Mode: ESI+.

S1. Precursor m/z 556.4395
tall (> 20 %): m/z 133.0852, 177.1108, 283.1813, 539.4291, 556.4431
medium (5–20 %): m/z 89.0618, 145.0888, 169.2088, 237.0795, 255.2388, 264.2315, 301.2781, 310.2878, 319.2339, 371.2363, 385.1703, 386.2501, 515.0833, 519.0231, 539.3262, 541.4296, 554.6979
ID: Best ion formula, uncertain: C28H62NO9+. Retention 6.6 min.

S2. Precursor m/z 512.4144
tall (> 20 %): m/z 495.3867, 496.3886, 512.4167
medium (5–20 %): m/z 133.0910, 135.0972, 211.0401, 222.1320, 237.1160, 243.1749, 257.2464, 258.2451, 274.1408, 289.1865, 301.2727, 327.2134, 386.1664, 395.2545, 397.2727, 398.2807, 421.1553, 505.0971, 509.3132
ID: Best ion formula, uncertain: C26H58NO8+. This scan alone may not settle the call. Retention 6.6 min.

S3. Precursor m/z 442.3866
tall (> 20 %): m/z 309.2796 [C20H37O2+], 442.3879 [precursor]
medium (5–20 %): m/z 95.0839, 103.0486, 119.0517, 133.0884, 310.2842, 323.2918 [C21H39O2+], 383.1894, 422.3626, 440.3656
short (≤ 5 %): m/z 105.0668, 289.1729, 323.0488, 324.2989, 347.4240, 375.2438, 389.3242, 402.1300, 418.2908, 427.3174, 440.1691
ID: The ion is C26H52NO4+. This scan alone may not settle the call. Retention 6.4 min.

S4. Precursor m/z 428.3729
tall (> 20 %): m/z 309.2773 [C20H37O2+], 428.3743 [precursor]
medium (5–20 %): m/z 310.2801
short (≤ 5 %): m/z 96.0902, 115.0412, 137.0928, 165.1581, 200.9865, 269.1786, 276.1494, 294.1631, 296.2339, 317.2191, 321.1617, 371.1758, 412.2709, 426.3551
ID: The ion is C25H50NO4+. This scan alone may not settle the call. Retention 6.1 min.
Ranked candidates for C25H50NO4 [M]+: CCCCCCCCC=CCCCCCCCC(=O)OCC[N+](C)(CCO)CCO: 10% | CCCCCCCCCCCCCCCC(CC(=O)OCC[N+](C)(C)C)OC(C)=O (in silico): 5% | something else: 85%

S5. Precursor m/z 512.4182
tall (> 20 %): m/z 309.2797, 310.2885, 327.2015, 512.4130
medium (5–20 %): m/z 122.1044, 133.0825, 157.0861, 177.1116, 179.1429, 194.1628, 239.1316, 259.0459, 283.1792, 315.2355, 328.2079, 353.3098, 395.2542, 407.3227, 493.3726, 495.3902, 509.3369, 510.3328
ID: Best ion formula, uncertain: C26H58NO8+. This scan alone may not settle the call. Retention 6.5 min.

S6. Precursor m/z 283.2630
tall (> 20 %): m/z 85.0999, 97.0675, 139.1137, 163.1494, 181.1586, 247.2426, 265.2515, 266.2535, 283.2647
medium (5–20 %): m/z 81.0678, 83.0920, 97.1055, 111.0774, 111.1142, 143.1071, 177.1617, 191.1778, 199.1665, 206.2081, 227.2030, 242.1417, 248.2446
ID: The ion is C18H35O2+. Some main peaks are unassigned, so the spectrum may be mixed. Retention 6.4 min.

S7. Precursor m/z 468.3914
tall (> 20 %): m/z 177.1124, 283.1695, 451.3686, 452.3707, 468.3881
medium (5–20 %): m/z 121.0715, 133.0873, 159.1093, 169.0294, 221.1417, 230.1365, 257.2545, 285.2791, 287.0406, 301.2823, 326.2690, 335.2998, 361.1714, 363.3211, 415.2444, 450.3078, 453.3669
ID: Best ion formula, uncertain: C24H54NO7+. This scan alone may not settle the call. Retention 6.6 min.

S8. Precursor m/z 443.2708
tall (> 20 %): m/z 195.1228 [C8H19O5+], 363.3118 [C20H43O5+ loss of SO3]
medium (5–20 %): m/z 111.1148, 153.1302, 163.1108 [C11H15O+], 165.1311, 177.1161, 181.1224 [C11H17O2+], 198.9921, 283.2654, 298.2053, 316.1789, 339.1527, 359.2818, 364.3263, 381.1549, 403.0394, 404.1787, 418.2270
short (≤ 5 %): m/z 401.1271
ID: Best ion formula, uncertain: C20H43O8S+. This scan alone may not settle the call. Retention 6.0 min.
Ranked candidates for C20H42O8S [M+H]+: CCCCCCCCCCCCOCCOCCOCCOCCOS(=O)(=O)O: 36% | something else: 64%

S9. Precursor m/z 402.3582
tall (> 20 %): m/z 283.2636 [C18H35O2+], 402.3556 [precursor]
medium (5–20 %): m/z 153.1279 [C10H17O+], 205.1978, 281.2549, 284.2660, 298.3022
short (≤ 5 %): m/z 156.9873, 212.8495, 259.2558, 260.0002, 296.2847, 320.2815 [C17H38NO4+ loss of C6H10], 352.1517, 359.2571, 400.3368
ID: Best ion formula, uncertain: C23H48NO4+. Retention 6.0 min.

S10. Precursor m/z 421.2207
tall (> 20 %): m/z 341.2683 [C18H38NaO4+ loss of SO3], 342.2657
medium (5–20 %): m/z 233.0446 [C7H14NaO5S+], 267.3042, 275.1610, 361.2661, 389.2992, 419.1926, 419.3484, 421.2144
short (≤ 5 %): m/z 359.2646
ID: C18H38NaO7S+; most likely C18H38O7S as [M+Na]+. No structure assigned. Likely class: Organic sulfuric acids and derivatives. This scan alone may not settle the call. Retention 6.0 min.
Ranked candidates for C18H38O7S [M+Na]+: 2-[2-(2-dodecoxyethoxy)ethoxy]ethyl hydrogen sulfate, CCCCCCCCCCCCOCCOCCOCCOS(=O)(=O)O: 41% | something else: 59%

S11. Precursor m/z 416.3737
tall (> 20 %): m/z 297.2777 [C19H37O2+], 414.3560, 416.3726 [precursor]
medium (5–20 %): m/z 298.2804, 309.2849
short (≤ 5 %): m/z 109.0991, 132.1036, 133.0797, 133.1049, 150.1085, 153.0904, 160.0764, 251.0913, 295.8195, 299.2847, 310.2664, 361.1777
ID: Best ion formula, uncertain: C24H50NO4+. This scan alone may not settle the call. Retention 6.2 min.

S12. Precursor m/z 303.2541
tall (> 20 %): m/z 95.0854 [C7H11+], 211.2058 [C14H27O+ loss of C3H8O3], 285.2408 [C17H33O3+ loss of H2O], 286.2467
medium (5–20 %): m/z 98.1029, 110.1037, 111.1150, 124.1209, 193.1946 [C14H25+], 229.2175 [C14H29O2+ loss of C3H6O2], 245.2206, 246.1396, 247.2321, 261.1840, 289.0639
short (≤ 5 %): m/z 301.1433
ID: Tentatively the lipid MG 14:0 (C17H34O4, [M+H]+). This scan alone may not settle the call. Retention 6.5 min.

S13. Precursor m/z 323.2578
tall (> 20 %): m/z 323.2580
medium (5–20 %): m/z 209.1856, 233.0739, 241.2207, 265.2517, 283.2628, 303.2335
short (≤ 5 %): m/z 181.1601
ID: Best ion formula, uncertain: C20H35O3+. Retention 6.4 min.

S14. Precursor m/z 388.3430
tall (> 20 %): m/z 283.2614 [C18H35O2+], 388.3423 [precursor]
medium (5–20 %): m/z 132.1056, 284.2632
short (≤ 5 %): m/z 131.8877, 133.1065, 150.1069, 150.1209, 253.1239, 255.2191, 282.2565, 283.2323, 344.1094, 354.2803, 386.1729
ID: Best ion formula, uncertain: C22H46NO4+. This scan alone may not settle the call. Retention 6.0 min.

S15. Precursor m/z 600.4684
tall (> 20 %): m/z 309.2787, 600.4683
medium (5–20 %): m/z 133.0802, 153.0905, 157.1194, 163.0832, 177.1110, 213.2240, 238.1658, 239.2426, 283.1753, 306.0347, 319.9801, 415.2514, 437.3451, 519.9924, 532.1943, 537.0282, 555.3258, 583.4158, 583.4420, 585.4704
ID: The ion is C30H66NO10+. This scan alone may not settle the call. Retention 6.6 min.

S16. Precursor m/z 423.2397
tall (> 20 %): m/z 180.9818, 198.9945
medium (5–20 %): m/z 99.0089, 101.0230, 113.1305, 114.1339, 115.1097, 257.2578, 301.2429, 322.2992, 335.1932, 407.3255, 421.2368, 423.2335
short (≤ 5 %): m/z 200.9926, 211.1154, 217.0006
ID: Best ion formula, uncertain: C20H39O7S+. This scan alone may not settle the call. Some main peaks are unassigned, so the spectrum may be mixed. Retention 6.1 min.

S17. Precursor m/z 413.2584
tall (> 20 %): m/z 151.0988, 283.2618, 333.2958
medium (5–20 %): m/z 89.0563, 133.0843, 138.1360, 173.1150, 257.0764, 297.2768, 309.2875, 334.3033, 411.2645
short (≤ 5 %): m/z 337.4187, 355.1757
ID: The ion is C19H41O7S+. This scan alone may not settle the call. Retention 6.3 min.

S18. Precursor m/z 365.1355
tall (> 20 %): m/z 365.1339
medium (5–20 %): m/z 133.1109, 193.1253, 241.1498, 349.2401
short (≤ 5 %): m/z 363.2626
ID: Best ion formula, uncertain: C20H22NaO5+. This scan alone may not settle the call. Retention 6.1 min.

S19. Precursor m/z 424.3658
tall (> 20 %): m/z 407.3388 [C22H47O6+ loss of NH3], 424.3691
medium (5–20 %): m/z 89.0592, 133.0842, 134.0900, 177.1165, 239.1483 [C10H23O6+], 267.1255, 309.1917, 324.3200, 325.2719 [C20H37O3+ loss of C2H13NO3], 326.2718, 339.2205, 408.3351, 408.4057
short (≤ 5 %): m/z 99.1195, 221.1415, 405.2346
ID: [M+NH4]+ of C22H46O6; probably Laureth-5, CCCCCCCCCCCCOCCOCCOCCOCCOCCO or a near isomer. This scan alone may not settle the call. Retention 6.6 min.
Ranked candidates for C22H46O6 [M+NH4]+: Laureth-5, CCCCCCCCCCCCOCCOCCOCCOCCOCCO: 76% | something else: 24%

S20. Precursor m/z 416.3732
tall (> 20 %): m/z 283.2634 [C18H35O2+], 297.2792 [C19H37O2+], 416.3739 [precursor]
medium (5–20 %): m/z 284.2635
short (≤ 5 %): m/z 298.2837, 414.3610
ID: Best ion formula, uncertain: C24H50NO4+. Retention 6.3 min.

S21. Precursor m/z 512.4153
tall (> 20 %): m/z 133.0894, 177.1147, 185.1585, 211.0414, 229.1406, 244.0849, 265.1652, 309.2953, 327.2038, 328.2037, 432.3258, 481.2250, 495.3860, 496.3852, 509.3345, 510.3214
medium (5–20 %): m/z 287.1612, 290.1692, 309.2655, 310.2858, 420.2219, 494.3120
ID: Best ion formula, uncertain: C26H58NO8+. Retention 6.5 min.

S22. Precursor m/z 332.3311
tall (> 20 %): m/z 332.3315 [precursor]
medium (5–20 %): m/z 240.2693 [C16H34N+ loss of C7H8]
short (≤ 5 %): m/z 91.0529 [C7H7+], 92.0558, 119.0857 [C9H11+], 154.8900, 175.9960, 193.1940 [C14H25+], 208.1361, 241.2690, 256.1364, 315.2165, 330.3378
ID: Benzyl-dimethyl-tetradecylammonium, CCCCCCCCCCCCCC[N+](C)(C)Cc1ccccc1 or a close isomer (C23H42N, [M]+). Likely class: Benzene and substituted derivatives. This scan alone may not settle the call. Retention 6.2 min.
Ranked candidates: Benzyl-dimethyl-tetradecylammonium, CCCCCCCCCCCCCC[N+](C)(C)Cc1ccccc1 as [M]+: 42% | N-benzyl-14-methylpentadecan-1-amine, CC(C)CCCCCCCCCCCCCNCc1ccccc1 as [M+H]+: 4% | something else: 54%

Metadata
Organism: Homo sapiens
MS platform: maXis
Study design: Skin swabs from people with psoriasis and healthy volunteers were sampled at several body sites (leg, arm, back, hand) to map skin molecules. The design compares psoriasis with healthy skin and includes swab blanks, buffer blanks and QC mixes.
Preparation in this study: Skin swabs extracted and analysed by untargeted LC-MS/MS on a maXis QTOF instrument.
Clinical group: healthy
Material: skin swab
Dataset: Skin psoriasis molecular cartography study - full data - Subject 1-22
Keywords: Skin, Psoriasis
MassIVE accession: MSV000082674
